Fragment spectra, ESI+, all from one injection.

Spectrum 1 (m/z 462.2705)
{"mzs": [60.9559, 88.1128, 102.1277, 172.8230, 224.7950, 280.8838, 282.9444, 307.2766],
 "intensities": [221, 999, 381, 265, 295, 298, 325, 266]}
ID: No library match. No formula scored well. Low-mass fragments fit 102.1277 C6H16N+, 88.1128 C5H14N+. The spectrum may be mixed. RT 4.6 min. Energy setting: 30.

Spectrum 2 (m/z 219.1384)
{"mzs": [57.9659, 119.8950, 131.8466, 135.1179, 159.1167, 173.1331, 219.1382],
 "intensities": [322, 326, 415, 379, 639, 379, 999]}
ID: Ion formula probably C14H19O2+. The spectrum may be mixed. RT 3.9 min. Energy setting: 30.

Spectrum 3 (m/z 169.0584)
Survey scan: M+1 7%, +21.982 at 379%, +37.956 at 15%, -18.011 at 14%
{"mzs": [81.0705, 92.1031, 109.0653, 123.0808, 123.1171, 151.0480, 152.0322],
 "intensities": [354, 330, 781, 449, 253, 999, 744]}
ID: Ion formula probably C5H10N2NaO3+. The call may need more than this one scan. RT 0.2 min. Energy setting: 30.

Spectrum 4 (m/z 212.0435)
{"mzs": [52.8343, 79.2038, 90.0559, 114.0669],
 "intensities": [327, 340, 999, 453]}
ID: C4H10N3O5P, seen as [M+H]+; assigned to Phosphocreatine, CN(CC(=O)O)C(=N)NP(=O)(O)O. Class: Carboxylic acids and derivatives. Confidence 0.92. The spectrum may be mixed. RT 0.7 min. Energy setting: 30.
Peaks:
  114.0669 C4H8N3O+ (H3PO4 lost)
  90.0559 C3H8NO2+ (CH3N2O3P lost)
Candidates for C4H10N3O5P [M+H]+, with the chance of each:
  Phosphocreatine, CN(CC(=O)O)C(=N)NP(=O)(O)O: 0.92
  other: 0.08

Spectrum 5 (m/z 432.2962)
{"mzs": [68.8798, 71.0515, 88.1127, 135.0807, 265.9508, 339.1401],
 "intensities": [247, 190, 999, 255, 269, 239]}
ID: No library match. Candidate ion formulas, none certain: C22H42NO7+, score 0.20. Low-mass fragments fit 88.1127 C5H14N+. The spectrum may be mixed. RT 4.5 min. Energy setting: 30.

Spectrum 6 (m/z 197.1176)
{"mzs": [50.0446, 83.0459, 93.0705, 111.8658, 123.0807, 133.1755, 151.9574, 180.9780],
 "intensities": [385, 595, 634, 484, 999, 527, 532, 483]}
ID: Ion formula probably C11H17O3+. The spectrum may be mixed. RT 5.0 min. Energy setting: 30.

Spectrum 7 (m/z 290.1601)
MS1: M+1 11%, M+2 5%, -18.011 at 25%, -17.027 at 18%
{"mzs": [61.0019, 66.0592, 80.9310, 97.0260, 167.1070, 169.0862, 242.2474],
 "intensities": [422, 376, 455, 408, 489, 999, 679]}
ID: Ion formula probably C13H24NO6+. RT 2.1 min. Energy setting: 30.

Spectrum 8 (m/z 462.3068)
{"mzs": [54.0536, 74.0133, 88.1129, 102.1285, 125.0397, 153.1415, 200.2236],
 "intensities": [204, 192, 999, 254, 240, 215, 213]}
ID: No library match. Candidate ion formulas, none certain: C23H44NO8+, score 0.43. Low-mass fragments fit 102.1285 C6H16N+, 88.1129 C5H14N+. The spectrum may be mixed. RT 4.2 min. Energy setting: 30.

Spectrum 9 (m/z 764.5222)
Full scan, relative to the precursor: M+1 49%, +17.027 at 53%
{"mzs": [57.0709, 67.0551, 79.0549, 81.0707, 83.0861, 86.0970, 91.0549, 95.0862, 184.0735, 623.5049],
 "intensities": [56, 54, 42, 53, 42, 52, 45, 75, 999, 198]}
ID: Ion formula probably C41H76NNaO8P+. Class: Glycerophospholipids. Another ion of the same compound would help confirm this. Confidence 0.90. RT 2.8 min. Energy setting: 30.
Peaks:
  95.0862 C7H11+
  91.0549 C7H7+
  86.0970 C5H12N+
  83.0861 C6H11+
  81.0707 C6H9+
  79.0549 C6H7+
  67.0551 C5H7+
  57.0709 C4H9+

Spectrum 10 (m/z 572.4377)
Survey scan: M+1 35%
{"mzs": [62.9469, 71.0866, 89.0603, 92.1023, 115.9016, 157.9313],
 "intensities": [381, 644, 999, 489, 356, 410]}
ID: Ion formula probably C28H62NO10+. Confidence 0.57. RT 1.1 min. Energy setting: 30.
Peaks:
  89.0603 C4H9O2+
  71.0866 C5H11+
Candidates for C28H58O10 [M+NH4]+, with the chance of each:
  CCCCCCCCCCOCCOCCOCCOCCOCCOCCOCCOCCOCCO: 0.42
  other: 0.58

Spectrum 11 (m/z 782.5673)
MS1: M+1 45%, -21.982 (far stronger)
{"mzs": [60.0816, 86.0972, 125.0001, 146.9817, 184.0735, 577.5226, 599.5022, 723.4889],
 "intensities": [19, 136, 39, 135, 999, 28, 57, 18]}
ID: Ion formula probably C42H82NNaO8P+. Class: Glycerophospholipids. Confidence 0.64. RT 2.9 min. Energy setting: 30.
Peaks:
  599.5022 C37H68NaO4+ (C5H14NO4P lost)
  146.9817 C2H5NaO4P+
  86.0972 C5H12N+

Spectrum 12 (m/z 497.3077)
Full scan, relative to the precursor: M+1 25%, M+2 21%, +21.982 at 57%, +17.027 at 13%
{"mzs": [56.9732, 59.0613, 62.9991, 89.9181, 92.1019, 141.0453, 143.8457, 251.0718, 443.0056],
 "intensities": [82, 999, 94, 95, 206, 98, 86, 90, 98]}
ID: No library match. No formula scored well. Low-mass fragments fit 141.0453 C9H5N2+, 59.0613 C2H7N2+. RT 2.0 min. Energy setting: 30.

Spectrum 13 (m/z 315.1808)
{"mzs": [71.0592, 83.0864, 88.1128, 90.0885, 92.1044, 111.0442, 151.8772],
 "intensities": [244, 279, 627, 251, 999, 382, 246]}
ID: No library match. No formula scored well. Low-mass fragments fit 88.1128 C5H14N+, 83.0864 C6H11+. The spectrum may be mixed. RT 4.7 min. Energy setting: 30.

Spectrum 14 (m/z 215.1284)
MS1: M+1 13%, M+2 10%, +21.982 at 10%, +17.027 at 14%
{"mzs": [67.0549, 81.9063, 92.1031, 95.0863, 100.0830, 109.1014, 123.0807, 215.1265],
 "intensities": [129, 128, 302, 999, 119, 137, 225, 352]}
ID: Ion formula probably C11H19O4+. Possibly formed in the source. Confidence 0.89. RT 1.7 min. Energy setting: 30.
Peaks:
  215.1265 C11H19O4+ (precursor)
  123.0807 C8H11O+ (C3H8O3 lost)
  109.1014 C8H13+ (C3H6O4 lost)
  95.0863 C7H11+ (C4H8O4 lost)
  67.0549 C5H7+ (C6H12O4 lost)

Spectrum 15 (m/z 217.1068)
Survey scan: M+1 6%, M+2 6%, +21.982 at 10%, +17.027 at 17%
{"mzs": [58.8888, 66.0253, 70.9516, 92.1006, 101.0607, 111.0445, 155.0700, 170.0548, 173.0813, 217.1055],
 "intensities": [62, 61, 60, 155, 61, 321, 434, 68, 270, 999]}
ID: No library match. No formula scored well. Low-mass fragments fit 111.0445 C6H7O2+, 101.0607 C5H9O2+. RT 1.8 min. Energy setting: 30.

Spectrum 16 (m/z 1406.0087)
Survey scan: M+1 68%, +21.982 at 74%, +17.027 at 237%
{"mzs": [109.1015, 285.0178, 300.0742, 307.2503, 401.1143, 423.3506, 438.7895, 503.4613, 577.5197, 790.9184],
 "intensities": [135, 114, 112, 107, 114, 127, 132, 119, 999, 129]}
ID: Ion formula probably C77H147O17P2+. Another ion of the same compound would help confirm this. Much of the strong signal is not assigned to this ion. RT 3.3 min. Energy setting: 30.

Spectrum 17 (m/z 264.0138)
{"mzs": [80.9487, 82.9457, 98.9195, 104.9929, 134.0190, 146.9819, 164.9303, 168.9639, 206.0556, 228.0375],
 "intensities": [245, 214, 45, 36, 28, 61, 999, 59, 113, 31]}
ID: Likely inorganic or metal-containing ion. Confidence 0.65. The spectrum may be mixed. RT 0.2 min. Energy setting: 30.

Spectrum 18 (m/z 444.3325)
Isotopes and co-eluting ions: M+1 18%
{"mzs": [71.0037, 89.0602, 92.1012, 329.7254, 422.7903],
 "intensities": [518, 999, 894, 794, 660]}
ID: Ion formula probably C24H46NO6+. Much of the strong signal is not assigned to this ion. RT 1.2 min. Energy setting: 30.

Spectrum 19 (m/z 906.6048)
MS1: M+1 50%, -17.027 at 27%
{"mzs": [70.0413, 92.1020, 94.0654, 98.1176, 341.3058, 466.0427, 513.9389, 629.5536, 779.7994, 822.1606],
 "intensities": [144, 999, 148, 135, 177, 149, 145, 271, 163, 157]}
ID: Ion formula probably C47H89NO13P+. Another ion of the same compound would help confirm this. Much of the strong signal is not assigned to this ion. RT 2.8 min. Energy setting: 30.

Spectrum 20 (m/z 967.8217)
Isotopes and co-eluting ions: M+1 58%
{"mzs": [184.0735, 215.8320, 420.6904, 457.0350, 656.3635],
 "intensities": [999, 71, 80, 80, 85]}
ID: Ion formula probably C57H112N2O7P+. RT 3.4 min. Energy setting: 30.
Peaks:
  184.0735 C5H15NO4P+

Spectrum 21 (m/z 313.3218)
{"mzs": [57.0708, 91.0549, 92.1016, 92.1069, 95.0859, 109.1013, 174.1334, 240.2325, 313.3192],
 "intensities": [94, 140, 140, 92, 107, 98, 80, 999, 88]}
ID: Ion formula probably C19H41N2O+. Confidence 0.63. The spectrum may be mixed. RT 0.6 min. Energy setting: 30.
Peaks:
  240.2325 C15H30NO+ (C4H11N lost)
  109.1013 C8H13+
  95.0859 C7H11+
  91.0549 C7H7+
  57.0708 C4H9+
Candidates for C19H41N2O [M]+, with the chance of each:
  3-(dodecanoylamino)propyl-ethyl-dimethylazanium, CCCCCCCCCCCC(=O)NCCC[N+](C)(C)CC: 0.27
  other: 0.73

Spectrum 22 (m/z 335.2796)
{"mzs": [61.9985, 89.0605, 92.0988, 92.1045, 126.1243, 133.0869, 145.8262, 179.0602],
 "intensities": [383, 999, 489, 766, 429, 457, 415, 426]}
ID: Ion formula probably C18H39O5+. Much of the strong signal is not assigned to this ion. The spectrum may be mixed. RT 1.2 min. Energy setting: 30.

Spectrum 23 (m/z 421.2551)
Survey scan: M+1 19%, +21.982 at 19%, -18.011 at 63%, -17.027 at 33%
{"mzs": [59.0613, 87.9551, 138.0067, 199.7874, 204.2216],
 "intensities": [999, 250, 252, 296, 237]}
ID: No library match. Candidate ion formulas, none certain: C19H37N2O8+, score 0.15. Low-mass fragments fit 59.0613 C2H7N2+. RT 4.9 min. Energy setting: 30.

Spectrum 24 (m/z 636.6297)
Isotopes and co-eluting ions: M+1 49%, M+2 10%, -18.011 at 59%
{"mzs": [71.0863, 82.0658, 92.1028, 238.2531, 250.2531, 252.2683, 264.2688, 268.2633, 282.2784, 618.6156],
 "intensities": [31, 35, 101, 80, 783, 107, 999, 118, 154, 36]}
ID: Ion formula probably C41H82NO3+. Another ion of the same compound would help confirm this. RT 3.2 min. Energy setting: 30.

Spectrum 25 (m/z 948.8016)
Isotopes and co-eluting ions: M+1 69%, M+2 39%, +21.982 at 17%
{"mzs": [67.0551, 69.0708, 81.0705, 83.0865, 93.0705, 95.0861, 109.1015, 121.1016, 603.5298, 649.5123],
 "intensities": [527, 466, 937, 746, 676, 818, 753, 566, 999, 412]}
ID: The ion is C59H107NNaO6+. Another ion of the same compound would help confirm this. Confidence 0.91. RT 3.6 min. Energy setting: 30.
Peaks:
  121.1016 C9H13+
  109.1015 C8H13+
  95.0861 C7H11+
  93.0705 C7H9+
  83.0865 C6H11+
  81.0705 C6H9+
  69.0708 C5H9+
  67.0551 C5H7+

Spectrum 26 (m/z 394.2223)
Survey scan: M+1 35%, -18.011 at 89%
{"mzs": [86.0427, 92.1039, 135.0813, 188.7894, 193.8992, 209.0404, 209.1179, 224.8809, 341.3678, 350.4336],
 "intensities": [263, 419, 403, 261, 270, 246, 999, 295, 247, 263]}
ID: [M+NH4]+ of C21H28O6, probably Bisphenol A bis(2,3-dihydroxypropyl) ether, CC(C)(c1ccc(OCC(O)CO)cc1)c1ccc(OCC(O)CO)cc1. Much of the strong signal is not assigned to this ion. RT 2.8 min. Energy setting: 30.

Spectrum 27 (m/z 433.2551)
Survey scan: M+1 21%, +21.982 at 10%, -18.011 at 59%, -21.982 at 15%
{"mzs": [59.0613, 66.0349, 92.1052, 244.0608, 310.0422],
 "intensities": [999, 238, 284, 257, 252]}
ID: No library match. No formula scored well. Low-mass fragments fit 66.0349 C4H4N+, 59.0613 C2H7N2+. RT 1.8 min. Energy setting: 30.

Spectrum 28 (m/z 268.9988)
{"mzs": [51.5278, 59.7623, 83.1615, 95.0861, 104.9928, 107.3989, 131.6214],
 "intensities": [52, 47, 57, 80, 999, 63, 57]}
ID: Reads as salt cluster ion (C6H9O6Na4+). A better scan would help confirm this. Confidence 0.95. The spectrum may be mixed. RT 0.8 min. Energy setting: 30.

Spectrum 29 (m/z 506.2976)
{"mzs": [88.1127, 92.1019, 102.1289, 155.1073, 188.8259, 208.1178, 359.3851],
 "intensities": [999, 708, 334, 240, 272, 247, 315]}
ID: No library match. No formula scored well. Low-mass fragments fit 155.1073 C9H15O2+, 102.1289 C6H16N+, 88.1127 C5H14N+. The spectrum may be mixed. RT 4.0 min. Energy setting: 30.

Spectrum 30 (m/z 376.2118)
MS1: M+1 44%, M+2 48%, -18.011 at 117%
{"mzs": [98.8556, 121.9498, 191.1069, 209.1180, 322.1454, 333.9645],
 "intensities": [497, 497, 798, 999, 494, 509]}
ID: [M+NH4]+ of C21H26O5, probably Bisphenol A (2,3-dihydroxypropyl) glycidyl ether, CC(C)(c1ccc(OCC(O)CO)cc1)c1ccc(OCC2CO2)cc1. Much of the strong signal is not assigned to this ion. RT 2.8 min. Energy setting: 30.

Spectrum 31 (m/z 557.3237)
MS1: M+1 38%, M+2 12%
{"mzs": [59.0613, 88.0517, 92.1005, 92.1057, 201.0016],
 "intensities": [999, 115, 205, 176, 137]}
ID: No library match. Candidate ion formulas, none certain: C26H50N2NaO7S+, score 0.30. Low-mass fragments fit 59.0613 C2H7N2+. RT 1.5 min. Energy setting: 30.

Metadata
Species: Homo sapiens
Mass spectrometer: Thermo Q Exactive Orbitrap
Method: positive ion mode, C18 reversed phase
Material: melanoma cells
Strain: A375
Extract: methanol
Sample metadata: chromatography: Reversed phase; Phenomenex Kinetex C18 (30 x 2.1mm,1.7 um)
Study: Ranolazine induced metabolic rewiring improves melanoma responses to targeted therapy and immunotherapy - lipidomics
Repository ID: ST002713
